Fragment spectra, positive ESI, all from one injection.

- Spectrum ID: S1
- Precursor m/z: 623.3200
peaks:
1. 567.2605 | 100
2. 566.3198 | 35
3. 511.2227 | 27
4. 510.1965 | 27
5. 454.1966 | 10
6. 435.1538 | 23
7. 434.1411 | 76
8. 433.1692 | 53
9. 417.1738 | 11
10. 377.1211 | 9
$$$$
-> Best ion formula, uncertain: C33H51O7P2+. What was isolated is the M+2 isotope of that ion. Elutes at 33.1 min.

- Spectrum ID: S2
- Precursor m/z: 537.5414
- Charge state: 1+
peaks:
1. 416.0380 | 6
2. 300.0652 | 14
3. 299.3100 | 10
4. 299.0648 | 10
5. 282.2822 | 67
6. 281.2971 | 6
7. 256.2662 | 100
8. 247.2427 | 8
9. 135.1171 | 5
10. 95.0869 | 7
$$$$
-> Tentative formulas, best first: C34H69N2O2+ (68% of fragment height). Elutes at 33.8 min.

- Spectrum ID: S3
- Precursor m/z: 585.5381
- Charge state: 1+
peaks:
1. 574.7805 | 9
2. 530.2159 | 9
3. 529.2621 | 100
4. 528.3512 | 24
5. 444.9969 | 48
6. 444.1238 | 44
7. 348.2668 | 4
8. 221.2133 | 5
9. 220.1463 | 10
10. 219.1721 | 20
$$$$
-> Best ion formula, uncertain: C36H70N2NaO2+. This ion alone may not settle the call. Some main peaks are unassigned, so the spectrum may be mixed. Elutes at 31.7 min.

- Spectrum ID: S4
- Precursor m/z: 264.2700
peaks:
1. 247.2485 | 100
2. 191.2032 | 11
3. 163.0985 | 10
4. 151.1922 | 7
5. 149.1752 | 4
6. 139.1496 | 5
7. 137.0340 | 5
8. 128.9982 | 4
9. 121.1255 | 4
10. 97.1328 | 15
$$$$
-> Best ion formula, uncertain: C18H34N+. This ion alone may not settle the call. Some main peaks are unassigned, so the spectrum may be mixed. Elutes at 32.8 min.

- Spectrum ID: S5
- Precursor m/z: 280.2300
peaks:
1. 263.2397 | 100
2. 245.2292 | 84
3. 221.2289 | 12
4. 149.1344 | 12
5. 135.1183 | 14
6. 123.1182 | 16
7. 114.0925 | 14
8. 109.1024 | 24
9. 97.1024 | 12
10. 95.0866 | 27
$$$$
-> Fragments with one fitting formula: 97.1024 C7H13+. Elutes at 32.7 min.

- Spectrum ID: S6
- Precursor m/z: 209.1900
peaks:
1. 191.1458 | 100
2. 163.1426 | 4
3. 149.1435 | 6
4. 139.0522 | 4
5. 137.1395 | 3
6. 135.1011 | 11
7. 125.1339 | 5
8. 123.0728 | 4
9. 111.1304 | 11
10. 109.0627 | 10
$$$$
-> Fragments with one fitting formula: 125.1339 C9H17+. Elutes at 33.0 min.

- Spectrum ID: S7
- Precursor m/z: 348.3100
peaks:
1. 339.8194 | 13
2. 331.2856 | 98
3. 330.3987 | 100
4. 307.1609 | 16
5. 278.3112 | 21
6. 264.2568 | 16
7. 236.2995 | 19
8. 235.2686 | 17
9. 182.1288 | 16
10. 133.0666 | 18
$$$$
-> Precursor loses NH3 to 331.2856. Elutes at 33.7 min.

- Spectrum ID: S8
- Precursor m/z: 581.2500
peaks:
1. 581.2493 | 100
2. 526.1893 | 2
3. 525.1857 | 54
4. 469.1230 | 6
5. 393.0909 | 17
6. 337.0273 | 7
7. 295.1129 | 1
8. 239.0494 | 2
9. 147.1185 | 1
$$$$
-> Precursor loses C4H8 to 525.1857. Tentative formulas, best first: C25H41O15+ (100% of fragment height). Elutes at 33.3 min.

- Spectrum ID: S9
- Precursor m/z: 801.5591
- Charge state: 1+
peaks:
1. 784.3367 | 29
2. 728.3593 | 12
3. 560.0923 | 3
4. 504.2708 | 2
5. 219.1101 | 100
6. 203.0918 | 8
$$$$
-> Best ion formula, uncertain: C48H73N4O6+. This ion alone may not settle the call. Elutes at 33.5 min.
Assigned peaks: 219.1101 C7H15N4O4+

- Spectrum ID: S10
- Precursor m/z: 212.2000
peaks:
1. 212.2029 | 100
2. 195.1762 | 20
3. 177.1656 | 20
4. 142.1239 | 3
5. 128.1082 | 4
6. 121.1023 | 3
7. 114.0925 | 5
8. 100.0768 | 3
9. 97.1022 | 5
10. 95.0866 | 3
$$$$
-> C13H26NO+; most likely C13H25NO as [M+H]+. No structure assigned. Elutes at 32.8 min.
Assigned peaks: 212.2029 C13H26NO+ precursor; 195.1762 C13H23O+ (NH3 lost); 177.1656 C13H21+ (H2O + NH3 lost); 142.1239 C8H16NO+ (C5H10 lost); 128.1082 C7H14NO+ (C6H12 lost); 114.0925 C6H12NO+ (C7H14 lost); 100.0768 C5H10NO+; 97.1022 C7H13+; 95.0866 C7H11+

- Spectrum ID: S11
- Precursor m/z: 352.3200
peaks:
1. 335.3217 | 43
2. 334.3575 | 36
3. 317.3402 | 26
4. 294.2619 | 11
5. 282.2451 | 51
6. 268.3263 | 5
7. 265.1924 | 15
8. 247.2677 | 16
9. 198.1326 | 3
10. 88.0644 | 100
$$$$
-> Best ion formula, uncertain: C22H42NO2+. This scan alone may not settle the call. Some main peaks are unassigned, so the spectrum may be mixed. Elutes at 33.5 min.

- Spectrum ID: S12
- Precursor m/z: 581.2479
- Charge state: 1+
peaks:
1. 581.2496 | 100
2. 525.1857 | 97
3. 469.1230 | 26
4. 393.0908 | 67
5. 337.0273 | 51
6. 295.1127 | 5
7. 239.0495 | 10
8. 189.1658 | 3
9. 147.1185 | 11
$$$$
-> Precursor loses C4H8 to 525.1857. Tentative formulas, best first: C25H41O15+ (100% of fragment height). Top candidate: [M+H]+ of C25H40O15. Under C25H41O15+: assigned ions: 525.1857 C21H33O15+, 469.1230 C17H25O15+, 393.0908 C11H21O15+, 337.0273 C7H13O15+, 295.1127 C22H15O+, 147.1185 C11H15+. Elutes at 32.2 min.

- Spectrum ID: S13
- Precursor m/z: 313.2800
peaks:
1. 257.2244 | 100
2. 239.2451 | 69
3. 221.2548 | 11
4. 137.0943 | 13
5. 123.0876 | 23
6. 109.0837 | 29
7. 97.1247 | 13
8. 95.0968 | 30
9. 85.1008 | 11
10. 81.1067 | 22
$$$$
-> Best ion formula, uncertain: C19H37O3+. This scan alone may not settle the call. Some main peaks are unassigned, so the spectrum may be mixed. Elutes at 33.1 min.

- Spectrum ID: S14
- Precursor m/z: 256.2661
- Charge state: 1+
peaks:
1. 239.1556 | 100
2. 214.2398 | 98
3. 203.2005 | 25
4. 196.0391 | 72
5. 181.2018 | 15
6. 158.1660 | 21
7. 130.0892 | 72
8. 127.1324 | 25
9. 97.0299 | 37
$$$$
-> Best ion formula, uncertain: C16H34NO+. This scan alone may not settle the call. Elutes at 32.5 min.

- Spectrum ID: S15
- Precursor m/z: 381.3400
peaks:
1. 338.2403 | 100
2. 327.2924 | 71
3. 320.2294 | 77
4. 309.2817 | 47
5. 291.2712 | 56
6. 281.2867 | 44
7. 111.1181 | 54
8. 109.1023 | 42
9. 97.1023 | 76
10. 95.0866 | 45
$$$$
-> Composition C24H45O3+; not identified further. Elutes at 33.7 min.
Assigned peaks: 327.2924 C20H39O3+ (C4H6 lost); 309.2817 C20H37O2+ (C4H8O lost); 291.2712 C20H35O+ (C4H10O2 lost); 281.2867 C19H37O+; 111.1181 C8H15+; 109.1023 C8H13+; 97.1023 C7H13+; 95.0866 C7H11+

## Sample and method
Organism or sample type: Mus musculus
Instrument: LTQ Orbitrap Velos
Preparation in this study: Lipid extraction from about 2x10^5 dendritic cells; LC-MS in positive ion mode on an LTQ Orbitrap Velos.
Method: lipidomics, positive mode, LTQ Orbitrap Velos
Time: 4 h
Material: dendritic cells
Treatment: West Nile virus wild type (WNV-NY)
Project: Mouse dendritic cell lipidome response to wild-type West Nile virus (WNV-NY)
